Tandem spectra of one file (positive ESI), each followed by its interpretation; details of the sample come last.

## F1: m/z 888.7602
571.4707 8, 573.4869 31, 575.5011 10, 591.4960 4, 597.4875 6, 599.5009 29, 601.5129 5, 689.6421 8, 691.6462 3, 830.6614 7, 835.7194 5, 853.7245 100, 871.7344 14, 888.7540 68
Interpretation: Precursor loses NH3 to 871.7344, H2O + NH3 to 853.7245. Retention 8.9 min.

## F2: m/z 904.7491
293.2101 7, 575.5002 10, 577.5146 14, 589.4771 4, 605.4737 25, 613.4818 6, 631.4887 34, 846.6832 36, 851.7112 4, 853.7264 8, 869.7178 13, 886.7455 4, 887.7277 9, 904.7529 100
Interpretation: Precursor loses NH3 to 887.7277, H2O + NH3 to 869.7178. Retention 8.9 min.

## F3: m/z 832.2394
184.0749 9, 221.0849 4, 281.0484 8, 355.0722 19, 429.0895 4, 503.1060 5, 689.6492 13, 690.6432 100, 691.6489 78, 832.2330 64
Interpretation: Likely siloxane background ion. A better scan would help confirm this. Estimated probability 0.93. Retention 9.0 min.

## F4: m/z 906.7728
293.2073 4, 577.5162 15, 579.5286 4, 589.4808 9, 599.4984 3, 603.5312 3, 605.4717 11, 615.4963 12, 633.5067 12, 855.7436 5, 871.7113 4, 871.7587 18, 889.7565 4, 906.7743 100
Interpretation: Ion formula probably C55H104NO8+. Estimated probability 0.52. Retention 9.2 min.

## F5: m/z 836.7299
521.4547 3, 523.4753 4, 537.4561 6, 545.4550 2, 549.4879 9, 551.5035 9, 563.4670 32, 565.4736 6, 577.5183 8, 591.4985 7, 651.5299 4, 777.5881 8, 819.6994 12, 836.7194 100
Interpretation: Fragments: 577.5183 C37H69O4+, 563.4670 C35H63O5+, 551.5035 C35H67O4+, 549.4879 C35H65O4+. Ion C51H98NO7+, likely [M+NH4]+ of C51H94O7; structure open. Class: Glycerolipids. Estimated probability 0.94. Retention 9.3 min.

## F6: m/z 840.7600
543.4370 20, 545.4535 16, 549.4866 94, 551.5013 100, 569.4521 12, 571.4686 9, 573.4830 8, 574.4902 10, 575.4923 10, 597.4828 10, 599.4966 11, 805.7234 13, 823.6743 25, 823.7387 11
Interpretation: Precursor loses NH3 to 823.7387, H2O + NH3 to 805.7234. Retention 9.3 min.

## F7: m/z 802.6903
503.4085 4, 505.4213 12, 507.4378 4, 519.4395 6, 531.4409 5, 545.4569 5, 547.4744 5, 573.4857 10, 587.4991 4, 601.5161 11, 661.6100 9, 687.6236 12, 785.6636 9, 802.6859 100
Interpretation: Precursor loses NH3 to 785.6636. Ion formula C50H92NO6+; adduct and structure open. Estimated probability 0.97. Retention 9.5 min.

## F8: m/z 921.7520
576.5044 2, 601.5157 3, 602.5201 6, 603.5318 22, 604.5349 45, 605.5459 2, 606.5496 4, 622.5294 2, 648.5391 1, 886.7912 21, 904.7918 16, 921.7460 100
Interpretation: Ion formula C57H102NaO7+; adduct and structure open. This ion alone may not settle the call. Retention 9.6 min.

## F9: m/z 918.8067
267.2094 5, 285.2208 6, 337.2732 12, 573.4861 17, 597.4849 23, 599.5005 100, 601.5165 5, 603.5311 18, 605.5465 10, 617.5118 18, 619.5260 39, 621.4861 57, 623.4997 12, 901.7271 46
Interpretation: Fragments: 619.5260 C39H71O5+, 617.5118 C39H69O5+, 603.5311 C39H71O4+, 573.4861 C37H65O4+. Ion formula probably C57H108NO7+. Retention 9.8 min.

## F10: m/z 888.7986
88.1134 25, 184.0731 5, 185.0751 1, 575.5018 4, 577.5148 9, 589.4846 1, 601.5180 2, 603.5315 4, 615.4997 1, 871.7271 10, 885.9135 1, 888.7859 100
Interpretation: Ion formula probably C56H106NO6+. A better scan would help confirm this. Retention 9.9 min.

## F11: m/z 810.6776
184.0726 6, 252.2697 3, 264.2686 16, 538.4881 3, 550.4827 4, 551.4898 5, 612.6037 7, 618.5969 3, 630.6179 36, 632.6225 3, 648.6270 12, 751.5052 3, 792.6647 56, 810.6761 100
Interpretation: Precursor loses C6H10O5 to 648.6270, C6H12O6 to 630.6179. Assigned ions: 648.6270 C42H82NO3+, 630.6179 C42H80NO2+, 550.4827 C34H64NO4+, 264.2686 C18H34N+, 252.2697 C17H34N+. Ion formula C48H92NO8+; adduct and structure open. Class: Sphingolipids. Estimated probability 1.00. Retention 10.0 min.

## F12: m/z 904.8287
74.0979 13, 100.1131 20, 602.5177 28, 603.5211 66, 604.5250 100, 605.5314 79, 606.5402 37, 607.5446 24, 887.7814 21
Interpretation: Ion formula probably C57H110NO6+. A better scan would help confirm this. Retention 10.3 min.

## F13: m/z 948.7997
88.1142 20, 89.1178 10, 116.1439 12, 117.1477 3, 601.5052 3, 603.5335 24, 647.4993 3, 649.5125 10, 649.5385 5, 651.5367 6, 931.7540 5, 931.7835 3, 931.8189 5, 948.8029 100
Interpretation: Ion formula C61H106NO6+; adduct and structure open. A better scan would help confirm this. Retention 10.3 min.

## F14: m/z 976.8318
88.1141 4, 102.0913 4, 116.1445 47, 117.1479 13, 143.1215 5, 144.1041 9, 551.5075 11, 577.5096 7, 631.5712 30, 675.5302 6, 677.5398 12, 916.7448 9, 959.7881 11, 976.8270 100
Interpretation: Ion formula probably C63H110NO6+. Retention 10.5 min.

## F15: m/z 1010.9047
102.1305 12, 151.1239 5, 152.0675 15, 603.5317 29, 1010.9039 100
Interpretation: Ion C65H120NO6+, likely [M+NH4]+ of C65H116O6; structure open. Estimated probability 0.77. Retention 10.5 min.

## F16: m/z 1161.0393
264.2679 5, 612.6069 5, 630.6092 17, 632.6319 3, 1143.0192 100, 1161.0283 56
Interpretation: Fragments: 1143.0192 C72H136NO8+, 264.2679 C18H34N+. Ion C72H138NO9+, likely [M+H]+ of C72H137NO9; structure open. Estimated probability 0.76. Retention 10.7 min.

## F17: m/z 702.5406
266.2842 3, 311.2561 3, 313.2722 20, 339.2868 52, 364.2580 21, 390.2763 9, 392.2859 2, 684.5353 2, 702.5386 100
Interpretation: Ion formula probably C39H77NO7P+. The call may need more than this one scan. Retention 10.7 min.

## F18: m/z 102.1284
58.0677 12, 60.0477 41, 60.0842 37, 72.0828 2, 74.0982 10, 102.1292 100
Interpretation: Precursor loses C2H4 to 74.0982. Ion formula probably C6H16N+. Retention 10.9 min.

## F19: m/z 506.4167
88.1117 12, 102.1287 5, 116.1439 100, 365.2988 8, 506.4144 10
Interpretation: Small ions: 116.1439 C7H18N+, 102.1287 C6H16N+, 88.1117 C5H14N+. Retention 11.0 min.

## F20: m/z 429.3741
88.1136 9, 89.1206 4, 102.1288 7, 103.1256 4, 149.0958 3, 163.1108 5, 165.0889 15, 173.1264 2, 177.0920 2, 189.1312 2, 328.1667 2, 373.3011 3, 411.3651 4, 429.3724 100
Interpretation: Precursor loses H2O to 411.3651. Ion formula probably C29H49O2+. The call may need more than this one scan. Retention 11.2 min.

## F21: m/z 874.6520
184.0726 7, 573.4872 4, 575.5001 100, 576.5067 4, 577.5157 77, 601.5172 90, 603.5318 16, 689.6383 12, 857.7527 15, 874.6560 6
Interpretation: Peaks explained: 603.5318 C39H71O4+, 601.5172 C39H69O4+, 577.5157 C37H69O4+, 575.5001 C37H67O4+, 184.0726 C5H15NO4P+. Ion formula probably C48H93NO10P+. Estimated probability 0.69. Retention 11.3 min.

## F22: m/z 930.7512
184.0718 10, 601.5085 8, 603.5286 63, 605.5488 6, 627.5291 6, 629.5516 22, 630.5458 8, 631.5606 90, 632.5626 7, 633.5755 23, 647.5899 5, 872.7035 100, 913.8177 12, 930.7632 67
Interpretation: Ion formula probably C60H100NO6+. The call may need more than this one scan. Retention 11.4 min.

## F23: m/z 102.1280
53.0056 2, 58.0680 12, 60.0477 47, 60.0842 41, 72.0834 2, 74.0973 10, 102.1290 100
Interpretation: Precursor loses C2H4 to 74.0973. Ion formula probably C6H16N+. Much of the strong signal is not assigned to this ion. Retention 11.5 min.

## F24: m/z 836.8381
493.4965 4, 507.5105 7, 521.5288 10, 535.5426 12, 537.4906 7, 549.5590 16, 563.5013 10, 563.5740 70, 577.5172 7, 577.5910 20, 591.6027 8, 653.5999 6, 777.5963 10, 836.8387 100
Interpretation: Fragments: 577.5910 C39H77O2+, 563.5740 C38H75O2+, 549.5590 C37H73O2+. Ion formula probably C54H110NO4+. Estimated probability 0.60. Retention 11.6 min.

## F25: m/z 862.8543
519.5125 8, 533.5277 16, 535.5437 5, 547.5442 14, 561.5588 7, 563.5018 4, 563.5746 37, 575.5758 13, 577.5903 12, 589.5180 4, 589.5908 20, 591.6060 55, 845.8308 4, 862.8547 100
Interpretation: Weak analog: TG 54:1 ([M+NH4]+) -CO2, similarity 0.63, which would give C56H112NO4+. Retention 11.6 min.

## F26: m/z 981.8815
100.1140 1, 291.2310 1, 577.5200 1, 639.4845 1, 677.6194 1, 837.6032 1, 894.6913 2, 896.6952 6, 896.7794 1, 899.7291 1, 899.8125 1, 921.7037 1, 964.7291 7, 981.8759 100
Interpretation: Ion formula C62H118NaO6+; adduct and structure open. This ion alone may not settle the call. Retention 11.7 min.

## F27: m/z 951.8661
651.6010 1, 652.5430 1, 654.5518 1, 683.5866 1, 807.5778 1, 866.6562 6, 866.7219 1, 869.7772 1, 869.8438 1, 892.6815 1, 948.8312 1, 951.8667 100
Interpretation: Ion formula C61H116NaO5+; adduct and structure open. This ion alone may not settle the call. Retention 11.8 min.

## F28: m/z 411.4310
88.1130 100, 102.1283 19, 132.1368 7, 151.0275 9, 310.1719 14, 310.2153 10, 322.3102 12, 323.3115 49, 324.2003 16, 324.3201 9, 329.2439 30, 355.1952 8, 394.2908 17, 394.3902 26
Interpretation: Small ions: 102.1283 C6H16N+, 88.1130 C5H14N+. Retention 11.9 min.

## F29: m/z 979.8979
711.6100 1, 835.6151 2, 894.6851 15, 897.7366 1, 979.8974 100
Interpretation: Ion formula C63H120NaO5+; adduct and structure open. This ion alone may not settle the call. Retention 12.0 min.

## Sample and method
Source: Mus musculus
Genotype: db/db
Material: sciatic nerve
Enos background: +/+
Health: diabetic
Project: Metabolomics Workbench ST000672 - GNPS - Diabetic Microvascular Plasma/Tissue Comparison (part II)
